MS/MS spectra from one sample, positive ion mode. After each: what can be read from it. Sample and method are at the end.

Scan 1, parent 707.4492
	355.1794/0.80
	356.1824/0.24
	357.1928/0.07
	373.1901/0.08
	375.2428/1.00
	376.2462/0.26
Formula candidates: C38H63N2O10+ (score 0.25, explains 93%). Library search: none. RT = 212 s

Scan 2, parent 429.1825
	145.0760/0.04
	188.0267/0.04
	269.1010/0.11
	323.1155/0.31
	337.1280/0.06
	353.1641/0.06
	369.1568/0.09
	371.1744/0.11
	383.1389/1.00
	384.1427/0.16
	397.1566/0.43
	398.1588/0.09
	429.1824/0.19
Neutral losses: CH4O to 397.1566, C2H6O to 383.1389. Formula: undetermined. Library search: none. RT = 225 s

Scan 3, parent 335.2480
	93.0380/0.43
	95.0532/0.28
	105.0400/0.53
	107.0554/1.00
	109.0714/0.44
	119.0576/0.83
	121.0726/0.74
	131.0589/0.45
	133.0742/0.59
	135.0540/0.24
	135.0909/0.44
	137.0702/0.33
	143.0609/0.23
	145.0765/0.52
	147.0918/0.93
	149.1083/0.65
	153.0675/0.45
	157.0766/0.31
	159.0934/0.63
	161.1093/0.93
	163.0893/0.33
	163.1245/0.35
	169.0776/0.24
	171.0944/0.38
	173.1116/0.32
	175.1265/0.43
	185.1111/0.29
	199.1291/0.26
By mass alone: 157.0766 C10H9N2+, 147.0918 C9H11N2+, 145.0765 C9H9N2+, 143.0609 C9H7N2+. Formula: undetermined. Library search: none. RT = 225 s

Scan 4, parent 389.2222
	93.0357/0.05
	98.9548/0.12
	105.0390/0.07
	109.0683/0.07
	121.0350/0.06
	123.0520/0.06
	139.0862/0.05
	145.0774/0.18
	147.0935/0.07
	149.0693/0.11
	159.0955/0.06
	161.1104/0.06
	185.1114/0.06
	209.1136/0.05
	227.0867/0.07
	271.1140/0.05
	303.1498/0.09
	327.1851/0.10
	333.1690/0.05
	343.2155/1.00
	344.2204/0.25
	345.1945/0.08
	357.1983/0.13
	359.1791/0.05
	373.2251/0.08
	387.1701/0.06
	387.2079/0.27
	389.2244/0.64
Neutral losses: CH2O2 to 343.2155. By mass alone: 139.0862 C7H11N2O+. Formula: undetermined. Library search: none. RT = 240 s

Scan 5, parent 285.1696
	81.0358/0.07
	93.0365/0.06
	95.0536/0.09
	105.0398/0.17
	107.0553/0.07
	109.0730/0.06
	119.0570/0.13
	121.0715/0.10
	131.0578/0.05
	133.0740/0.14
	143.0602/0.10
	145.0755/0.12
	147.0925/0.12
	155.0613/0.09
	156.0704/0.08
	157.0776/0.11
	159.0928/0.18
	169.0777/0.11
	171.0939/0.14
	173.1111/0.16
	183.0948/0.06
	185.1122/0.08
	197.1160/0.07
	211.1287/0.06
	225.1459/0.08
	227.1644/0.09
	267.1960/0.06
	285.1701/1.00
By mass alone: 145.0755 C9H9N2+, 143.0602 C9H7N2+. Formula: undetermined. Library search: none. RT = 257 s

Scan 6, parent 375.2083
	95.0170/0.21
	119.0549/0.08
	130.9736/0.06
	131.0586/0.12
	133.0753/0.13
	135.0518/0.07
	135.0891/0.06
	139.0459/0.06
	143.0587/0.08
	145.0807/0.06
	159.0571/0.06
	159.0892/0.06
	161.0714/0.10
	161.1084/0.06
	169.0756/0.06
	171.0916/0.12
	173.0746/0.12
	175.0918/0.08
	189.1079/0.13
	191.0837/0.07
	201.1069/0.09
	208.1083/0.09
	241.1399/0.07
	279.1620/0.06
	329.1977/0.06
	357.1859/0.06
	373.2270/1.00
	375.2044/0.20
By mass alone: 171.0916 C11H11N2+. Formula: undetermined. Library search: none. RT = 321 s

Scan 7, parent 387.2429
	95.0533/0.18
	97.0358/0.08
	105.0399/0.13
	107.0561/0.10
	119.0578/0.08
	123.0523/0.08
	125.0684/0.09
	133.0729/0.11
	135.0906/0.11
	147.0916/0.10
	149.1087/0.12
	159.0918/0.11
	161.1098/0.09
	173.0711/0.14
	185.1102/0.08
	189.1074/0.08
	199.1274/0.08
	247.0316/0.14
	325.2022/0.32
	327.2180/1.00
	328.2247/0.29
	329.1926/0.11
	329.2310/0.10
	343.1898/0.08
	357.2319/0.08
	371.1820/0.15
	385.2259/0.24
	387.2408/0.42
By mass alone: 147.0916 C9H11N2+. Formula: undetermined. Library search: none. RT = 330 s

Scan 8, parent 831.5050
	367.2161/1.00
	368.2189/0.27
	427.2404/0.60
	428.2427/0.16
Ion formula probably C48H72NaO10+. The call may need more than this one scan. RT = 343 s

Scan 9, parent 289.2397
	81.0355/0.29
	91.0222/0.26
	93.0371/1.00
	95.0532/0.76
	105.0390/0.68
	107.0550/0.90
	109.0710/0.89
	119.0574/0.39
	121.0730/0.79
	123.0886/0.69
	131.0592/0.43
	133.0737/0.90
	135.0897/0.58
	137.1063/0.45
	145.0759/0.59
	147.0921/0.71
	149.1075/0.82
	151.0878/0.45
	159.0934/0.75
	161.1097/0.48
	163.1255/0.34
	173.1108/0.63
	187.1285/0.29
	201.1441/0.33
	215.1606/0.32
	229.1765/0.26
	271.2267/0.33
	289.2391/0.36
By mass alone: 149.1075 C9H13N2+, 147.0921 C9H11N2+, 145.0759 C9H9N2+. Formula: undetermined. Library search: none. RT = 345 s

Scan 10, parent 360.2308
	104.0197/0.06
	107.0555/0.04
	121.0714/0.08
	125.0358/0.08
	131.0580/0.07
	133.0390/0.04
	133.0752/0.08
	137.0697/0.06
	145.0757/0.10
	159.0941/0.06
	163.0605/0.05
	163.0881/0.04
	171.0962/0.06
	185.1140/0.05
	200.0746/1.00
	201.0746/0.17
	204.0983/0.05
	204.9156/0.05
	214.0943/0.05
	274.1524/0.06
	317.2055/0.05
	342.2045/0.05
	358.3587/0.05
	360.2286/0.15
By mass alone: 145.0757 C9H9N2+. Formula: undetermined. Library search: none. RT = 366 s

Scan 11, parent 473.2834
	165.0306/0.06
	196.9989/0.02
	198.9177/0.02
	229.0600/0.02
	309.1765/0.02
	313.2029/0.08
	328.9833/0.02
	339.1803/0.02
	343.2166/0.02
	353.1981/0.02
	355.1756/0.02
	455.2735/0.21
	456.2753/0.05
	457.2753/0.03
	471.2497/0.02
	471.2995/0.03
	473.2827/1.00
Formula candidates: C27H41N2O3S+ (score 0.20, explains 44%). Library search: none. RT = 370 s

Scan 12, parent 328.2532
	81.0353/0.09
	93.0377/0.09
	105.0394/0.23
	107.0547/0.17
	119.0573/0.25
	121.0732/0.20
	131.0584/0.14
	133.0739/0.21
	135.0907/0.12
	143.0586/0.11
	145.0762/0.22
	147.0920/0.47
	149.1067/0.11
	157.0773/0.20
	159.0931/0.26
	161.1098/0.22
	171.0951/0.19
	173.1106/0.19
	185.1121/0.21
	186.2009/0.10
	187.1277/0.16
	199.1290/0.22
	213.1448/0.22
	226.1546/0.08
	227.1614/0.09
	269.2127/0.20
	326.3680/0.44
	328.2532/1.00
Formula: undetermined. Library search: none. RT = 392 s

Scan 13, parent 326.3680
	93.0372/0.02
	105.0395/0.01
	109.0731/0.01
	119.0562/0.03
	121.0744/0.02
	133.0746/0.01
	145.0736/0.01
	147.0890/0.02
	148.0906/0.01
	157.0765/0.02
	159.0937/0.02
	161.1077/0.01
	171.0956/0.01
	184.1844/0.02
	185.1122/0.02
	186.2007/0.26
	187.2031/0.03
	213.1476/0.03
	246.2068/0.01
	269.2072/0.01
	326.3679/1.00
Formula: undetermined. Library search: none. RT = 395 s

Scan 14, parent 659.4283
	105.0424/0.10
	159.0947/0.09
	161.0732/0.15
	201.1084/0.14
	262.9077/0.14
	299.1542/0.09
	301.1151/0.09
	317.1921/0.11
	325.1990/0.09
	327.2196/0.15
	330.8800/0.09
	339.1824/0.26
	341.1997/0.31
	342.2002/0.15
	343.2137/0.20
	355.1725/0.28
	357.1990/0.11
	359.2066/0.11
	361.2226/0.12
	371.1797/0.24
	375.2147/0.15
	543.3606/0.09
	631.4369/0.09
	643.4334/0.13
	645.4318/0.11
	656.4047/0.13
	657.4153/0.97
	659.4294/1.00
Ion formula probably C40H60NaO6+. This scan alone may not settle the call. RT = 444 s

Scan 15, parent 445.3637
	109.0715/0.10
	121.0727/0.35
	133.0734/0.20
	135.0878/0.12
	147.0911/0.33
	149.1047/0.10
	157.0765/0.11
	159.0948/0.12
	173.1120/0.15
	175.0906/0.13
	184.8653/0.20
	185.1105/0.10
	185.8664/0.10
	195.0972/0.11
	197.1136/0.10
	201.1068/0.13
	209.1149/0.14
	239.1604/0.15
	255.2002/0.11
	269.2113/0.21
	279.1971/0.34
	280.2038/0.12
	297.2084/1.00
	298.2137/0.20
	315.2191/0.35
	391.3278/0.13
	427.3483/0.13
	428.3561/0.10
By mass alone: 157.0765 C10H9N2+. Formula: undetermined. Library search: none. RT = 534 s

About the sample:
Acquired on: maXis
Run details: extract: dichloromethane-methanol (1:1); material: cembrane diterpene reference compounds; run type: standard; method: C18 reverse phase, ESI positive, maXis
Project: Sarcophyton coral samples from Palau
Keywords: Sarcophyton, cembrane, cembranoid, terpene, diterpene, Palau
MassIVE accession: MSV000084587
